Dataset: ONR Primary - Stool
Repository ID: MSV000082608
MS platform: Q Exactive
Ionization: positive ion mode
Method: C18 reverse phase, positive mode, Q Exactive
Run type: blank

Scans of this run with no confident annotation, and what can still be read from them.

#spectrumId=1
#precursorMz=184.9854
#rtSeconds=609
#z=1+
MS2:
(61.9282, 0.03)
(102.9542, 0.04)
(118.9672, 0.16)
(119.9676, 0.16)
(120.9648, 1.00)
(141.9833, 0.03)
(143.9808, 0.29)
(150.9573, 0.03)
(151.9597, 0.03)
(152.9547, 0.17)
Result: Likely inorganic or metal-containing ion. Estimated probability 0.80.

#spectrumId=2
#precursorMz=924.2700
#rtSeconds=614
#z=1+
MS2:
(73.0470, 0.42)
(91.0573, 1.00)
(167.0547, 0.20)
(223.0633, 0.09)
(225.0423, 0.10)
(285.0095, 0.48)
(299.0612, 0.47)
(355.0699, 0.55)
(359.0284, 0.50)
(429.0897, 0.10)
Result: Likely siloxane background ion. Estimated probability 0.95.

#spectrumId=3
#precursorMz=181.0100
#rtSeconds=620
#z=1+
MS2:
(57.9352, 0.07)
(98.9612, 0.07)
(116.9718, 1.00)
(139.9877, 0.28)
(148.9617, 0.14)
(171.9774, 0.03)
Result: Likely inorganic or metal-containing ion. Estimated probability 0.80.

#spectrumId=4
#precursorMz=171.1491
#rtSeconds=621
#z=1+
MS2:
(55.0546, 0.06) C4H7+ (C5H12N2O lost)
(72.0446, 0.69) C3H6NO+ (C6H13N lost)
(72.9373, 0.18)
(83.0857, 0.21) C6H11+ (C3H8N2O lost)
(87.0194, 0.05)
(89.0709, 0.88) C3H9N2O+ (C6H10 lost)
(99.9479, 0.06)
(116.9716, 0.06)
(147.9690, 0.07)
(171.1490, 1.00) C9H19N2O+ (precursor)
Result: Tentatively 3-Cyclohexyl-1,1-dimethylurea, CN(C)C(=O)NC1CCCCC1 (C9H18N2O, [M+H]+). Estimated probability 0.58.
Ranked candidates for C9H18N2O [M+H]+: 3-Cyclohexyl-1,1-dimethylurea, CN(C)C(=O)NC1CCCCC1 (0.58) | other (0.42)

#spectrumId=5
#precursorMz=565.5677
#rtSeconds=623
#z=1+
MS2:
(209.1177, 0.17)
(210.1204, 0.18)
(237.1122, 0.13)
(238.1156, 0.12)
(281.2939, 0.29) C18H37N2+
(282.2783, 0.98) C18H36NO+
(299.3056, 0.24) C18H39N2O+
(309.3254, 0.33) C20H41N2+
(310.3094, 1.00) C20H40NO+
(327.3350, 0.17)
Result: [M+H]+ of C36H72N2O2; probably N-[2-(hexadecanoylamino)ethyl]octadecanamide, CCCCCCCCCCCCCCCCCC(=O)NCCNC(=O)CCCCCCCCCCCCCCC or a near isomer. Estimated probability 0.72.
Ranked candidates for C36H72N2O2 [M+H]+: N-[2-(hexadecanoylamino)ethyl]octadecanamide, CCCCCCCCCCCCCCCCCC(=O)NCCNC(=O)CCCCCCCCCCCCCCC (0.72) | other (0.28)

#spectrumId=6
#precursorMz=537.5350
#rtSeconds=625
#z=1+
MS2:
(52.0155, 0.02)
(243.8288, 0.03)
(281.2945, 0.30) C18H37N2+
(282.2785, 1.00) C18H36NO+
(299.3049, 0.17) C18H39N2O+
(537.5328, 0.03) C34H69N2O2+ (precursor)
Result: [M+H]+ of C34H68N2O2; probably N-[2-(hexadecanoylamino)ethyl]hexadecanamide, CCCCCCCCCCCCCCCC(=O)NCCNC(=O)CCCCCCCCCCCCCCC or a near isomer. Class: Fatty Acyls. Estimated probability 0.73.
Ranked candidates for C34H68N2O2 [M+H]+: N-[2-(hexadecanoylamino)ethyl]hexadecanamide, CCCCCCCCCCCCCCCC(=O)NCCNC(=O)CCCCCCCCCCCCCCC (0.73) | 2-hexyl-N-[2-(2-hexyldecanoylamino)ethyl]decanamide, CCCCCCCCC(CCCCCC)C(=O)NCCNC(=O)C(CCCCCC)CCCCCCCC (0.04) | other (0.23)

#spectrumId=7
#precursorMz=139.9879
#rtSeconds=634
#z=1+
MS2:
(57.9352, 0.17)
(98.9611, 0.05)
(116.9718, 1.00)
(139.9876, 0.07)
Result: Likely inorganic or metal-containing ion. Estimated probability 0.80.

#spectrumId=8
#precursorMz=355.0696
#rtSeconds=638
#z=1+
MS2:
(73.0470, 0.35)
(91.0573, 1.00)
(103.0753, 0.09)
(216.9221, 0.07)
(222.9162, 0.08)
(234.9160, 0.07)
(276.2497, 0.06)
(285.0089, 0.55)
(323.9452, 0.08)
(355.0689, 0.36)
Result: Likely siloxane background ion. Estimated probability 0.95.

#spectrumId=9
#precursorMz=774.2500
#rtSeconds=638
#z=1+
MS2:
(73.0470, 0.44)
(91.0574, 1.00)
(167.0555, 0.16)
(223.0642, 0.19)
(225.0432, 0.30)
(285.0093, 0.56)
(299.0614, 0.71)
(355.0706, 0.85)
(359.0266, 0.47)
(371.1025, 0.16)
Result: Likely siloxane background ion. Estimated probability 0.95.

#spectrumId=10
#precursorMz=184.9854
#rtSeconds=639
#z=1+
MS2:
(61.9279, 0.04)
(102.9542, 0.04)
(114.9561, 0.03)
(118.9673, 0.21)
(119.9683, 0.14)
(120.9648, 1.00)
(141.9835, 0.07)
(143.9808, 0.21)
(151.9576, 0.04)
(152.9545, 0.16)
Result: Likely inorganic or metal-containing ion. Estimated probability 0.80.

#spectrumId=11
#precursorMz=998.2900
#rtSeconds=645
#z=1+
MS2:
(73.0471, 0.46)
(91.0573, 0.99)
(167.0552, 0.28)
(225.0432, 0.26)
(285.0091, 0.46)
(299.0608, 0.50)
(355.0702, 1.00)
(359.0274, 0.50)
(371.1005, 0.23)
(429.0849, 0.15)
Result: Likely siloxane background ion. Estimated probability 0.95.

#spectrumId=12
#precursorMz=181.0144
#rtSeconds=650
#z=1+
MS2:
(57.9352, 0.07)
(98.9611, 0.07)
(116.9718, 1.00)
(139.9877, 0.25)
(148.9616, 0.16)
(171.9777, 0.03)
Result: Likely inorganic or metal-containing ion. Estimated probability 0.80.

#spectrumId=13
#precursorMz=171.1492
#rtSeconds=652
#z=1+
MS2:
(72.0446, 0.65) C3H6NO+ (C6H13N lost)
(72.9373, 0.25)
(79.0134, 0.05)
(83.0857, 0.12) C6H11+ (C3H8N2O lost)
(89.0710, 1.00) C3H9N2O+ (C6H10 lost)
(90.0742, 0.05)
(90.9476, 0.06)
(96.0399, 0.05)
(171.1491, 0.86) C9H19N2O+ (precursor)
Result: Tentatively 3-Cyclohexyl-1,1-dimethylurea, CN(C)C(=O)NC1CCCCC1 (C9H18N2O, [M+H]+). Estimated probability 0.57.
Ranked candidates for C9H18N2O [M+H]+: 3-Cyclohexyl-1,1-dimethylurea, CN(C)C(=O)NC1CCCCC1 (0.57) | other (0.43)

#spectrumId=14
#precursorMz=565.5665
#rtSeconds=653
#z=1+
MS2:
(156.1951, 0.05)
(189.8580, 0.05)
(281.2941, 0.34) C18H37N2+
(282.2782, 1.00) C18H36NO+
(299.3047, 0.08) C18H39N2O+
(309.3251, 0.27) C20H41N2+
(310.3091, 0.81) C20H40NO+
(327.3358, 0.11) C20H43N2O+
Result: [M+H]+ of C36H72N2O2; probably N-[2-(hexadecanoylamino)ethyl]octadecanamide, CCCCCCCCCCCCCCCCCC(=O)NCCNC(=O)CCCCCCCCCCCCCCC or a near isomer. Class: Fatty Acyls. Estimated probability 0.73.
Ranked candidates for C36H72N2O2 [M+H]+: N-[2-(hexadecanoylamino)ethyl]octadecanamide, CCCCCCCCCCCCCCCCCC(=O)NCCNC(=O)CCCCCCCCCCCCCCC (0.73) | other (0.27)

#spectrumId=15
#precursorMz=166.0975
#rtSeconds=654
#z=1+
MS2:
(84.9462, 0.18)
(102.9566, 0.19)
(115.9640, 0.08)
(116.9721, 0.20)
(124.0868, 1.00) C6H10N3+ (C2H2O lost)
(125.0718, 0.07) C6H9N2O+ (C2H3N lost)
(125.0820, 0.08)
(125.9724, 0.16)
(140.9519, 0.04)
(166.0968, 0.30) C8H12N3O+ (precursor)
Result: C8H12N3O+; most likely C8H11N3O as [M+H]+. No structure assigned. A better scan would help confirm this. Estimated probability 0.82.
Ranked candidates for C8H11N3O [M+H]+: N-(2,5-dimethylpyrimidin-4-yl)acetamide, CC(=O)Nc1nc(C)ncc1C (in silico) (0.07) | N-(4,6-dimethylpyrimidin-2-yl)acetamide, CC(=O)Nc1nc(C)cc(C)n1 (0.04) | other (0.89)

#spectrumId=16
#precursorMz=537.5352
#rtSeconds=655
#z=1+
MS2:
(54.9066, 0.04)
(62.9307, 0.03)
(83.8741, 0.04)
(120.8405, 0.04)
(281.2959, 0.23) C18H37N2+
(282.2785, 1.00) C18H36NO+
(283.2826, 0.05)
(299.3052, 0.10) C18H39N2O+
(366.9527, 0.05)
Result: [M+H]+ of C34H68N2O2; a weak lead is N-[2-(hexadecanoylamino)ethyl]hexadecanamide, CCCCCCCCCCCCCCCC(=O)NCCNC(=O)CCCCCCCCCCCCCCC or something close to it. Class: Fatty Acyls. Estimated probability 0.67.
Ranked candidates for C34H68N2O2 [M+H]+: N-[2-(hexadecanoylamino)ethyl]hexadecanamide, CCCCCCCCCCCCCCCC(=O)NCCNC(=O)CCCCCCCCCCCCCCC (0.67) | other (0.33)

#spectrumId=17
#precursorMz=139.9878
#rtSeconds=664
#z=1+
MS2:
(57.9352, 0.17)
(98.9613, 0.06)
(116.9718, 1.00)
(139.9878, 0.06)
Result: Likely inorganic or metal-containing ion. Estimated probability 0.80.

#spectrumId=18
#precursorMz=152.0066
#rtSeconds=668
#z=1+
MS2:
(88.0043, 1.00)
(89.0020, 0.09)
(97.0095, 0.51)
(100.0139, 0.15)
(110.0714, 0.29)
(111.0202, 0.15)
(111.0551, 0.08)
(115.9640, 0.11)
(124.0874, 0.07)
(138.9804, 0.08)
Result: Formula: undetermined. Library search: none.

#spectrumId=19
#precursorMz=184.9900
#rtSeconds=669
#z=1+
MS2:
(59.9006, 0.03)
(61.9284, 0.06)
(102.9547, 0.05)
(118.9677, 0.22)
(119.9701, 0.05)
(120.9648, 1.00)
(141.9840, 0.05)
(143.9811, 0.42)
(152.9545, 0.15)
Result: Likely inorganic or metal-containing ion. Estimated probability 0.80.

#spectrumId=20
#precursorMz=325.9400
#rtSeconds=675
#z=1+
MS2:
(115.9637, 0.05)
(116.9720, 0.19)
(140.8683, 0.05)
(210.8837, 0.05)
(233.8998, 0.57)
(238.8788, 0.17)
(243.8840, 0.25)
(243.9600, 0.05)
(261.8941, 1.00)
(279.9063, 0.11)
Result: Likely inorganic or metal-containing ion. Estimated probability 0.80.

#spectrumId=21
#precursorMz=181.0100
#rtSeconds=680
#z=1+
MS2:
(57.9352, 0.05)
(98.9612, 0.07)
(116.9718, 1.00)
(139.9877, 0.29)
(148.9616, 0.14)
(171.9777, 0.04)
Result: Likely inorganic or metal-containing ion. Estimated probability 0.80.

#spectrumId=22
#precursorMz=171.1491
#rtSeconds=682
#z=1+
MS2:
(55.0549, 0.06) C4H7+ (C5H12N2O lost)
(72.0446, 0.68) C3H6NO+ (C6H13N lost)
(74.0856, 0.05)
(83.0857, 0.10) C6H11+ (C3H8N2O lost)
(89.0708, 1.00) C3H9N2O+ (C6H10 lost)
(102.8695, 0.05)
(116.9724, 0.07)
(171.1492, 0.92) C9H19N2O+ (precursor)
Result: C9H19N2O+; most likely C9H18N2O as [M+H]+. No structure assigned. Estimated probability 0.90.
Ranked candidates for C9H18N2O [M+H]+: 3-Cyclohexyl-1,1-dimethylurea, CN(C)C(=O)NC1CCCCC1 (0.23) | other (0.77)

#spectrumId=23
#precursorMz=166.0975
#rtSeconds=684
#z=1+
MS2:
(83.0604, 0.17) C4H7N2+ (C4H5NO lost)
(84.9456, 0.15)
(102.9565, 0.10)
(115.9637, 0.19)
(116.9718, 0.17)
(124.0868, 1.00) C6H10N3+ (C2H2O lost)
(125.0821, 0.34)
(125.9723, 0.20)
(148.0867, 0.10) C8H10N3+ (H2O lost)
(166.0969, 0.54) C8H12N3O+ (precursor)
Result: C8H12N3O+; most likely C8H11N3O as [M+H]+. No structure assigned. Estimated probability 0.74.
Ranked candidates for C8H11N3O [M+H]+: 1-(4,6-dimethyl-1,3,5-triazin-2-yl)propan-2-one, CC(=O)Cc1nc(C)nc(C)n1 (0.09) | N-(4,6-dimethylpyrimidin-2-yl)acetamide, CC(=O)Nc1nc(C)cc(C)n1 (0.05) | other (0.86)

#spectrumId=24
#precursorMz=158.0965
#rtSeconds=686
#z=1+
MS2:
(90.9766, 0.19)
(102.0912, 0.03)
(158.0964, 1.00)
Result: Likely inorganic or metal-containing ion. A better scan would help confirm this. Estimated probability 0.78.

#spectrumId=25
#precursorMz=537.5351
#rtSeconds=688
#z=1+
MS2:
(272.2302, 0.04)
(281.2949, 0.24) C18H37N2+
(282.2786, 1.00) C18H36NO+
(299.3057, 0.20) C18H39N2O+
(353.3209, 0.05)
(355.4247, 0.04)
Result: [M+H]+ of C34H68N2O2; probably N-[2-(hexadecanoylamino)ethyl]hexadecanamide, CCCCCCCCCCCCCCCC(=O)NCCNC(=O)CCCCCCCCCCCCCCC or a near isomer. Class: Fatty Acyls. Estimated probability 0.72.
Ranked candidates for C34H68N2O2 [M+H]+: N-[2-(hexadecanoylamino)ethyl]hexadecanamide, CCCCCCCCCCCCCCCC(=O)NCCNC(=O)CCCCCCCCCCCCCCC (0.72) | 2-hexyl-N-[2-(2-hexyldecanoylamino)ethyl]decanamide, CCCCCCCCC(CCCCCC)C(=O)NCCNC(=O)C(CCCCCC)CCCCCCCC (0.04) | other (0.24)

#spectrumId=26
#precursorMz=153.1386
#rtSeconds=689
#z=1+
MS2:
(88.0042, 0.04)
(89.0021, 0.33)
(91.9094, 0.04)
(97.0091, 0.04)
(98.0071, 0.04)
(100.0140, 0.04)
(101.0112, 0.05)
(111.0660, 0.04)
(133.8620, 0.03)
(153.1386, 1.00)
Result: Best ion formula, uncertain: C9H17N2+. A better scan would help confirm this.

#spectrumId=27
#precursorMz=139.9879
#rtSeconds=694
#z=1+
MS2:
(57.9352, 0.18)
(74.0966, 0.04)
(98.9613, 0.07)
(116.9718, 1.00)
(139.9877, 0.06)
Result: Likely inorganic or metal-containing ion. Estimated probability 0.80.

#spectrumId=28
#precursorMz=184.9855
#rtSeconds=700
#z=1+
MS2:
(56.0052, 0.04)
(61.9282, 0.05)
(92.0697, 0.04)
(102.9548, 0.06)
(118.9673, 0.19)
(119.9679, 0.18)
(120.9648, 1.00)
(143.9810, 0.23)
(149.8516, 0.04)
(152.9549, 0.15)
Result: Likely inorganic or metal-containing ion. Estimated probability 0.80.

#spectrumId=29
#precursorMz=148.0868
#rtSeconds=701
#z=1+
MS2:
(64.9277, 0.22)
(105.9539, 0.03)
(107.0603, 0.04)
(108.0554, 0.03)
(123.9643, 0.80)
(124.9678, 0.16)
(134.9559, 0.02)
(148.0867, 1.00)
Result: The ion is C8H10N3+. A better scan would help confirm this. Some main peaks are unassigned, so the spectrum may be mixed.

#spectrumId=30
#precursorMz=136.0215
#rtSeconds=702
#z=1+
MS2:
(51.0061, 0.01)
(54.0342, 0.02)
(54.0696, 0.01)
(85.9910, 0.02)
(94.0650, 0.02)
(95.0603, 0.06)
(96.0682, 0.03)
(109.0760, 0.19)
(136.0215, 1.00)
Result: Formula: undetermined. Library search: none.
